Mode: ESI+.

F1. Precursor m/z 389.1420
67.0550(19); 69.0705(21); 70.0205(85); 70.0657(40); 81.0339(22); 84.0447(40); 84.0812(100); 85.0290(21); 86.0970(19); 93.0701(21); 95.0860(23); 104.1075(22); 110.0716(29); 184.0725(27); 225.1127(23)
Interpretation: Low-mass fragments fit 104.1075 C5H14NO+, 95.0860 C7H11+, 93.0701 C7H9+, 86.0970 C5H12N+, 85.0290 C4H5O2+, 84.0812 C5H10N+, 84.0447 C4H6NO+, 70.0657 C4H8N+, 69.0705 C5H9+, 67.0550 C5H7+. Often a marker: 104.1075 (choline), 84.0812 (lysine or pipecolate immonium), 84.0447 (glutamate or glutamine fragment); isomers are possible. No confident formula. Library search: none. Retention time: 204 s.

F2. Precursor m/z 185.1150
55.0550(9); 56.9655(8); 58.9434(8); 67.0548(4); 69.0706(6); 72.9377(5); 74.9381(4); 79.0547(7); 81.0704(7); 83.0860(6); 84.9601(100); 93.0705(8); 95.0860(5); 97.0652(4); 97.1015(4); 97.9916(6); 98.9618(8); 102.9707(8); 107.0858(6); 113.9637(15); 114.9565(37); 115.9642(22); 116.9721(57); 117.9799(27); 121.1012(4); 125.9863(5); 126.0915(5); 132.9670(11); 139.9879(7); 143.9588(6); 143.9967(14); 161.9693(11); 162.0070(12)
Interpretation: Likely inorganic or metal-containing ion. A better scan would help confirm this. (p = 0.78). Retention time: 207 s.

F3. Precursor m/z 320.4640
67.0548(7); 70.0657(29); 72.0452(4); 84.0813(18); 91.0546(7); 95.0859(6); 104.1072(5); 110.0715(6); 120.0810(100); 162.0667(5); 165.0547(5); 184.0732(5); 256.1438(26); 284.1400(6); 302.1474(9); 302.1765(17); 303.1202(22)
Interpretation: Low-mass fragments fit 120.0810 C8H10N+, 104.1072 C5H14NO+, 95.0859 C7H11+, 91.0546 C7H7+, 84.0813 C5H10N+, 70.0657 C4H8N+, 67.0548 C5H7+. Often a marker: 120.0810 (phenylalanine immonium), 84.0813 (lysine or pipecolate immonium), 70.0657 (proline immonium); isomers are possible. No confident formula. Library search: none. Retention time: 206 s.

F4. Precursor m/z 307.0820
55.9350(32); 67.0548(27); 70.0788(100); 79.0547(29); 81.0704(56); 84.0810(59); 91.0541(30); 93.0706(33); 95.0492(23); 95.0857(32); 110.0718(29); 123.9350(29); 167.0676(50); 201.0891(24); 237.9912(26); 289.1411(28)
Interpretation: Tentative composition C16H11N4O3+. The call may need more than this one scan. Retention time: 210 s.

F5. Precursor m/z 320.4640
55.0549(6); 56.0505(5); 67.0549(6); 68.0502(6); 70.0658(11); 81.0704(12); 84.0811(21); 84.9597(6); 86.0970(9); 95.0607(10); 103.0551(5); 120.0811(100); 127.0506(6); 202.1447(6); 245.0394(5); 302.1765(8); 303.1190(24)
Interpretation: Low-mass fragments fit 120.0811 C8H10N+, 95.0607 C5H7N2+, 86.0970 C5H12N+, 84.0811 C5H10N+, 81.0704 C6H9+, 70.0658 C4H8N+, 68.0502 C4H6N+, 67.0549 C5H7+, 56.0505 C3H6N+, 55.0549 C4H7+. Often a marker: 120.0811 (phenylalanine immonium), 84.0811 (lysine or pipecolate immonium); isomers are possible. No confident formula. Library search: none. Retention time: 207 s.

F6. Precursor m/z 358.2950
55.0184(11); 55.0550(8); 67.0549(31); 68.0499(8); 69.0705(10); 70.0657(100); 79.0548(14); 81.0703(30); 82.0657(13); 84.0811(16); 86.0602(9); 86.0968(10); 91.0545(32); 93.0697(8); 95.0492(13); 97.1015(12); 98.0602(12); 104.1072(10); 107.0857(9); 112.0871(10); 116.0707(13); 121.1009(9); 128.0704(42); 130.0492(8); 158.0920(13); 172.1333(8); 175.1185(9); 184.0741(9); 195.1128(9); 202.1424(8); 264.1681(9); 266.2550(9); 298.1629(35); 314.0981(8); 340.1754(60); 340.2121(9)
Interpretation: Tentative composition C20H40NO4+. A better scan would help confirm this. (p = 0.77). Retention time: 207 s.
Annotated peaks: m/z 55.0184 C3H3O+; m/z 55.0550 C4H7+; m/z 67.0549 C5H7+; m/z 68.0499 C4H6N+; m/z 69.0705 C5H9+; m/z 70.0657 C4H8N+; m/z 79.0548 C6H7+; m/z 81.0703 C6H9+; m/z 82.0657 C5H8N+; m/z 84.0811 C5H10N+; m/z 86.0602 C4H8NO+; m/z 86.0968 C5H12N+; m/z 91.0545 C7H7+; m/z 93.0697 C7H9+; m/z 95.0492 C6H7O+; m/z 97.1015 C7H13+; m/z 98.0602 C5H8NO+; m/z 104.1072 C5H14NO+; m/z 107.0857 C8H11+; m/z 116.0707 C5H10NO2+; m/z 121.1009 C9H13+; m/z 128.0704 C6H10NO2+; m/z 130.0492 C5H8NO3+; m/z 172.1333 C9H18NO2+

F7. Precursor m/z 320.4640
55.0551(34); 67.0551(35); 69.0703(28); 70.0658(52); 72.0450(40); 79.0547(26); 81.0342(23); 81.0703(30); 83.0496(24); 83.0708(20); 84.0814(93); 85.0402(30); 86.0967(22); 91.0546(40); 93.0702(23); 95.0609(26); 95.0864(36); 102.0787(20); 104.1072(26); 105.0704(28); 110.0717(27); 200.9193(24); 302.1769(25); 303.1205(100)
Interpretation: Low-mass fragments fit 105.0704 C8H9+, 104.1072 C5H14NO+, 95.0864 C7H11+, 95.0609 C5H7N2+, 93.0702 C7H9+, 91.0546 C7H7+, 86.0967 C5H12N+, 85.0402 C3H5N2O+, 84.0814 C5H10N+, 81.0703 C6H9+, 79.0547 C6H7+, 72.0450 C3H6NO+, 70.0658 C4H8N+, 69.0703 C5H9+, 67.0551 C5H7+, 55.0551 C4H7+. Often a marker: 104.1072 (choline), 91.0546 (benzyl or tropylium), 86.0967 (leucine or isoleucine immonium); isomers are possible. No confident formula. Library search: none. Retention time: 204 s.

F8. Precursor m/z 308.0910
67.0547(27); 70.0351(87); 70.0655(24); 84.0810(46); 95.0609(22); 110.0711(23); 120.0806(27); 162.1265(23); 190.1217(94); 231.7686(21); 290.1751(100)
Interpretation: Tentative composition C17H11N5Na+. A better scan would help confirm this. Retention time: 208 s.

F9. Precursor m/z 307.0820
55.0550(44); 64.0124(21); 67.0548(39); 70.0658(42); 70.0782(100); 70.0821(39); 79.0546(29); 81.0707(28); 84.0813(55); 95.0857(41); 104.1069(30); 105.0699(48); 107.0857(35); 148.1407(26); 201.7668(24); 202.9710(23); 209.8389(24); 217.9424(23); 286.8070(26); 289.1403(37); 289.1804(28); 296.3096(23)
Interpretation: Low-mass fragments fit 107.0857 C8H11+, 105.0699 C8H9+, 104.1069 C5H14NO+, 95.0857 C7H11+, 84.0813 C5H10N+, 81.0707 C6H9+, 79.0546 C6H7+, 70.0658 C4H8N+, 67.0548 C5H7+, 55.0550 C4H7+. Often a marker: 104.1069 (choline), 84.0813 (lysine or pipecolate immonium), 70.0658 (proline immonium); isomers are possible. No confident formula. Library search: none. Retention time: 208 s.

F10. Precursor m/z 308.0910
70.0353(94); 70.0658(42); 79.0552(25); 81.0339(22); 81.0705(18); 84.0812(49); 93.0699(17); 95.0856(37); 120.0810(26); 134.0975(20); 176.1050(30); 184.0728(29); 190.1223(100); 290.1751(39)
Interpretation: Tentative composition C17H11N5Na+. A better scan would help confirm this. Retention time: 205 s.

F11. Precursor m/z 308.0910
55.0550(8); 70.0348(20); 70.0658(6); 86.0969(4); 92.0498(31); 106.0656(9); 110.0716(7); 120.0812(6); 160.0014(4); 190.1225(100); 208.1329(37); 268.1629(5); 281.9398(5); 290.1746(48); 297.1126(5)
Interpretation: Tentative composition C17H11N5Na+. A better scan would help confirm this. Retention time: 207 s.

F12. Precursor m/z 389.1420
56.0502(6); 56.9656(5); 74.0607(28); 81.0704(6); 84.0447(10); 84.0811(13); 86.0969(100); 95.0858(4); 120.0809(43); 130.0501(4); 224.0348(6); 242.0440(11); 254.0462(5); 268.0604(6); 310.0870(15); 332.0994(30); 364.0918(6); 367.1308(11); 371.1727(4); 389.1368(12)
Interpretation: Low-mass fragments fit 120.0809 C8H10N+, 86.0969 C5H12N+, 84.0811 C5H10N+, 84.0447 C4H6NO+, 81.0704 C6H9+, 74.0607 C3H8NO+, 56.0502 C3H6N+. Often a marker: 120.0809 (phenylalanine immonium), 86.0969 (leucine or isoleucine immonium); isomers are possible. No confident formula. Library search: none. Retention time: 209 s.

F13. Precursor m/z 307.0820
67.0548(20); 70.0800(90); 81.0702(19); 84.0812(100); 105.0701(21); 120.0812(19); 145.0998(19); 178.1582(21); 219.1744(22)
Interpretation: Low-mass fragments fit 120.0812 C8H10N+, 105.0701 C8H9+, 84.0812 C5H10N+, 81.0702 C6H9+, 67.0548 C5H7+. Often a marker: 120.0812 (phenylalanine immonium), 84.0812 (lysine or pipecolate immonium); isomers are possible. No confident formula. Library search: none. Retention time: 206 s.

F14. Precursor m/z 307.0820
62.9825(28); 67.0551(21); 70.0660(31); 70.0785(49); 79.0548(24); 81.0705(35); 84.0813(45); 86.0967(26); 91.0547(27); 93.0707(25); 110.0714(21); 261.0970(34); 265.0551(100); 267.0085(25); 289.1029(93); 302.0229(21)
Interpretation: Tentative composition C16H11N4O3+. The call may need more than this one scan. Retention time: 205 s.

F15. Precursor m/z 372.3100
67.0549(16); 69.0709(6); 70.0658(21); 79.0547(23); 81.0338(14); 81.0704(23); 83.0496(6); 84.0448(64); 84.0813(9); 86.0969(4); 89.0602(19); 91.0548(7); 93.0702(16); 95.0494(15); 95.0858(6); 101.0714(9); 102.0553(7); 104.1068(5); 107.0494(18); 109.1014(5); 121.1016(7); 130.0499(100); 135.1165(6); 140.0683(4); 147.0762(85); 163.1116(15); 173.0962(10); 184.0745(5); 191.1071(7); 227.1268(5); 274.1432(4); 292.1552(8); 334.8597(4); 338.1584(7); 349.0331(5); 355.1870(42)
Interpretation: Tentative composition C21H42NO4+. The call may need more than this one scan. (p = 0.68). Retention time: 209 s.
Annotated peaks: m/z 67.0549 C5H7+; m/z 69.0709 C5H9+; m/z 70.0658 C4H8N+; m/z 79.0547 C6H7+; m/z 81.0338 C5H5O+; m/z 81.0704 C6H9+; m/z 83.0496 C5H7O+; m/z 84.0448 C4H6NO+; m/z 84.0813 C5H10N+; m/z 86.0969 C5H12N+; m/z 91.0548 C7H7+; m/z 93.0702 C7H9+; m/z 95.0494 C6H7O+; m/z 95.0858 C7H11+; m/z 102.0553 C4H8NO2+; m/z 104.1068 C5H14NO+; m/z 107.0494 C7H7O+; m/z 109.1014 C8H13+; m/z 121.1016 C9H13+; m/z 130.0499 C5H8NO3+; m/z 135.1165 C10H15+; m/z 163.1116 C11H15O+; m/z 173.0962 C12H13O+; m/z 191.1071 C12H15O2+

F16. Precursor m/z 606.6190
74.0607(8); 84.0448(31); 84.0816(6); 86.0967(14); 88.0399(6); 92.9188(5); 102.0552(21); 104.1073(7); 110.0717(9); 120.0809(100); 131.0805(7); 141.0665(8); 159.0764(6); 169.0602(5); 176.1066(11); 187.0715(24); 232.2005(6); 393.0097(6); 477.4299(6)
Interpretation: Tentative formulas, best first: C40H80NO2+, score 0.77. If C40H80NO2+: fragments: 120.0809 C8H10N+, 104.1073 C5H14NO+, 102.0552 C4H8NO2+, 88.0399 C3H6NO2+, 86.0967 C5H12N+, 84.0816 C5H10N+, 84.0448 C4H6NO+, 74.0607 C3H8NO+. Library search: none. Retention time: 209 s.

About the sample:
Sample origin: Papio
Mass spectrometer: Q Exactive
Preparation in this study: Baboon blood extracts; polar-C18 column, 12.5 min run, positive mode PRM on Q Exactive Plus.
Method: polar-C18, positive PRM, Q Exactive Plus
Material: blood
Data set: Massive UTEP BB Pos PRM 04192019
